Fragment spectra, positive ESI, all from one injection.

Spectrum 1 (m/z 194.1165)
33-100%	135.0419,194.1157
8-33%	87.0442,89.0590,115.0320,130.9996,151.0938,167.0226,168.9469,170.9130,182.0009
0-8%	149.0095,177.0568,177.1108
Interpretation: Neutral losses: C3H9N to 135.0419. Ion formula probably C11H16NO2+. A better scan would help confirm this. RT 330 s.

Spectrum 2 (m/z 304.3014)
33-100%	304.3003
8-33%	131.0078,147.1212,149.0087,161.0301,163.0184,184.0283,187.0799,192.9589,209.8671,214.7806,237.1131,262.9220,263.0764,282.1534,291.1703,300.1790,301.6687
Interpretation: Ion formula probably C21H38N+. A better scan would help confirm this. Much of the strong signal is not assigned to this ion. RT 336 s.

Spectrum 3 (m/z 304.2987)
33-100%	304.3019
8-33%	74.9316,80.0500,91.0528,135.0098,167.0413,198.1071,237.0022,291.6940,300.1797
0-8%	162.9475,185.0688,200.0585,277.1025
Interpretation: Ion formula probably C21H38N+. A better scan would help confirm this. RT 343 s.

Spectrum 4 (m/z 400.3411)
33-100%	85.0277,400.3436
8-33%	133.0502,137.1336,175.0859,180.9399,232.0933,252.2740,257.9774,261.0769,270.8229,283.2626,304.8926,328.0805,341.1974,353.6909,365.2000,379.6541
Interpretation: Fragments: 283.2626 C18H35O2+, 133.0502 C5H9O4+, 85.0277 C4H5O2+. Ion formula probably C23H46NO4+. RT 293 s.

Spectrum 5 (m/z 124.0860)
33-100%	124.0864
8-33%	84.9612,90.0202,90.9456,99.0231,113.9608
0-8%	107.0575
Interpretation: Ion formula probably C6H10N3+. A better scan would help confirm this. RT 356 s.

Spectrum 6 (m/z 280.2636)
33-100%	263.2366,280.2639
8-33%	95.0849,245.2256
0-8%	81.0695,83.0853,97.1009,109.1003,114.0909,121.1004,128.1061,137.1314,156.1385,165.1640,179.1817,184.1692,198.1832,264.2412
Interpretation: Neutral losses: NH3 to 263.2366, H2O + NH3 to 245.2256. A weak lead: FA 18:2 amide, C18H33NO, [M+H]+. RT 358 s.

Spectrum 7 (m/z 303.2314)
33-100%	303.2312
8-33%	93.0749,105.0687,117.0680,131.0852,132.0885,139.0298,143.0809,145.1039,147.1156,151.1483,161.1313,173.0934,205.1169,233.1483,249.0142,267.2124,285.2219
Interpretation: Neutral losses: H2O to 285.2219. Peaks explained: 131.0852 C10H11+, 105.0687 C8H9+. The ion is C20H31O2+. RT 291 s.

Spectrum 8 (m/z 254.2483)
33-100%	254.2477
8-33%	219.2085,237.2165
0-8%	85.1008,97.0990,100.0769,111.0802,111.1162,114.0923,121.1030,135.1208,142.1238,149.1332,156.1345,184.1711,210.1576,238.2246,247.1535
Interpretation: Main product ions: 114.0923 C6H12NO+, 111.0802 C7H11O+. Ion formula probably C16H32NO+. RT 349 s.

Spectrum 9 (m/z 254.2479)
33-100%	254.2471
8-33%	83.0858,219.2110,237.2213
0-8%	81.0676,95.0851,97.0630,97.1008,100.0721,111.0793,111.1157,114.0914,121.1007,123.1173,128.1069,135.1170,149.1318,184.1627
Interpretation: Neutral losses: NH3 to 237.2213, H2O + NH3 to 219.2110. Main product ions: 237.2213 C16H29O+, 219.2110 C16H27+, 83.0858 C6H11+. A weak lead: FA 16:1 amide, C16H31NO, [M+H]+. RT 336 s.

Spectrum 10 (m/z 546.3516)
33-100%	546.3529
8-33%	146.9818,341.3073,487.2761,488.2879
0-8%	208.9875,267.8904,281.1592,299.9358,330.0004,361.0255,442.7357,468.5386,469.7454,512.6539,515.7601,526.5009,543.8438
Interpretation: Neutral losses: C3H9N to 487.2761. Peaks explained: 487.2761 C23H45NaO7P+, 146.9818 C2H5NaO4P+. A weak lead: LPC 18:0 or its isomer PC O-18:0, C26H54NO7P, [M+Na]+. RT 316 s.

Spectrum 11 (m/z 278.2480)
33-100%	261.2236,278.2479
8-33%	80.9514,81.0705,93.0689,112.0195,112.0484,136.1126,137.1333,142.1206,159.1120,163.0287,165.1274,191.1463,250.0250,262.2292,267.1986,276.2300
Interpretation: C18H32NO+; most likely C18H31NO as [M+H]+. No structure assigned. RT 332 s.

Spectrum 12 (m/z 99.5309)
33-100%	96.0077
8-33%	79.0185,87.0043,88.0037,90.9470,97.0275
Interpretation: No confident formula. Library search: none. RT 335 s.

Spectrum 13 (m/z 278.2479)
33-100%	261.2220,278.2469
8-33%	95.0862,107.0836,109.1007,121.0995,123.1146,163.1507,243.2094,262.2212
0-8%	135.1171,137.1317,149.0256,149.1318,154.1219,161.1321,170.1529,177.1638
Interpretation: Neutral losses: NH3 to 261.2220, H2O + NH3 to 243.2094. Ion formula probably C18H32NO+. RT 317 s.

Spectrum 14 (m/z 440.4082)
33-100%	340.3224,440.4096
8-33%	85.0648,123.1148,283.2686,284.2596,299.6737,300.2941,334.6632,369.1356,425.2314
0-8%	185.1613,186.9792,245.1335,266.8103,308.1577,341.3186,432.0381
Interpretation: Fragments: 340.3224 C21H42NO2+, 284.2596 C17H34NO2+. Ion formula probably C27H54NO3+. RT 328 s.

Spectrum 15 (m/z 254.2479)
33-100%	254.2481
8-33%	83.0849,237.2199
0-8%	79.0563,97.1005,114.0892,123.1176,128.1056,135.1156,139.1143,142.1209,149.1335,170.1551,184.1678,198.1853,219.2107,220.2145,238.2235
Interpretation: Neutral losses: NH3 to 237.2199, H2O + NH3 to 219.2107, C4H8 to 198.1853. Main product ions: 237.2199 C16H29O+, 219.2107 C16H27+, 198.1853 C12H24NO+, 135.1156 C10H15+, 97.1005 C7H13+, 83.0849 C6H11+. Probably FA 16:1 amide, C16H31NO, as [M+H]+. RT 346 s.

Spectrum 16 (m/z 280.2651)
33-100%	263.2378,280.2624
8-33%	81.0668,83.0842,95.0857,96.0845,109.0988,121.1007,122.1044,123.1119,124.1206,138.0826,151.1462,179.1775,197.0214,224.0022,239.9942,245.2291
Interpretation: Neutral losses: NH3 to 263.2378, H2O + NH3 to 245.2291. The ion is C18H34NO+. A better scan would help confirm this. RT 356 s.

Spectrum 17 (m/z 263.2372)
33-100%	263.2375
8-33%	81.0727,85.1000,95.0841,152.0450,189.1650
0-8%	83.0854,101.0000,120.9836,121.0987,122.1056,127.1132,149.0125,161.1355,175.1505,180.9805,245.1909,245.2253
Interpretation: Neutral losses: H2O to 245.2253. The ion is C18H31O+. RT 358 s.

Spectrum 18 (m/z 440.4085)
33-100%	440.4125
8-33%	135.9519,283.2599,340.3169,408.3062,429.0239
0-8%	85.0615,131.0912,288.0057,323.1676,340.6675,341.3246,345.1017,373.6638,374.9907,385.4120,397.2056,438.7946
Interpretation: Ion formula probably C27H54NO3+. RT 331 s.

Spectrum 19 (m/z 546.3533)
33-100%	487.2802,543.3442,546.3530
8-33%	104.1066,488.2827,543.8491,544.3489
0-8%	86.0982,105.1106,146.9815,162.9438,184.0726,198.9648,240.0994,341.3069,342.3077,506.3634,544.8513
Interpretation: Neutral losses: C3H9N to 487.2802. Probably LPC 18:0, C26H54NO7P, as [M+Na]+. RT 328 s.

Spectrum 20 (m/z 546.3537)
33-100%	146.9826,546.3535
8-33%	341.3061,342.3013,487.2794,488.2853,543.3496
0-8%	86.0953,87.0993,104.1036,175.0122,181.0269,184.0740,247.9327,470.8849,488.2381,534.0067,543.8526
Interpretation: Neutral losses: C3H9N to 487.2794. Fragment formulas: 487.2794 C23H45NaO7P+, 342.3013 C20H40NO3+, 341.3061 C21H41O3+, 175.0122 C4H9NaO4P+, 146.9826 C2H5NaO4P+, 86.0953 C5H12N+. Probably LPC 18:0, C26H54NO7P, as [M+Na]+. RT 314 s.

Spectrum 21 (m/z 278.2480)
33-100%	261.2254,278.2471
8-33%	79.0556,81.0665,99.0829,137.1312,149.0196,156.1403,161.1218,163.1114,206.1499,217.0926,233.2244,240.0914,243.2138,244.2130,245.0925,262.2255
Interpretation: Assigned ions: 233.2244 C17H29+, 163.1114 C11H15O+, 137.1312 C10H17+. Ion formula probably C18H32NO+. RT 320 s.

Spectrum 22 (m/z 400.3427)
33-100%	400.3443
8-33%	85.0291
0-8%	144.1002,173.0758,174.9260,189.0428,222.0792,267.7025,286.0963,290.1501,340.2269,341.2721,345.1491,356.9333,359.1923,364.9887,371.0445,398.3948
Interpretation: The ion is C23H46NO4+. RT 289 s.

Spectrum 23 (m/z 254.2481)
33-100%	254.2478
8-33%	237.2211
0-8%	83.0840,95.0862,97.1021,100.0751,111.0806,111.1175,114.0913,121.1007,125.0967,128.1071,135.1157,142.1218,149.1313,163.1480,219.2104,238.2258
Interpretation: Neutral losses: NH3 to 237.2211, H2O + NH3 to 219.2104. C16H32NO+; most likely C16H31NO as [M+H]+. No structure assigned. RT 332 s.

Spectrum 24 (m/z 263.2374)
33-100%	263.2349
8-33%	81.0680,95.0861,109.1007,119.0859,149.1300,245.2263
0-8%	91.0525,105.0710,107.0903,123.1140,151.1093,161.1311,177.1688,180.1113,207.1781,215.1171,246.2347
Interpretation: Neutral losses: H2O to 245.2263. The ion is C18H31O+. RT 359 s.

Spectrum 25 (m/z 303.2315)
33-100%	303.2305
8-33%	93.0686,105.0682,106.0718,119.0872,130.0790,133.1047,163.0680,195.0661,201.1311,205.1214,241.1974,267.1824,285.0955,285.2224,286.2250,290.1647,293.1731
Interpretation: The ion is C20H31O2+. RT 293 s.

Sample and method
Species: Mus musculus
Instrument: maXis
Health: autism spectrum disorder model
Data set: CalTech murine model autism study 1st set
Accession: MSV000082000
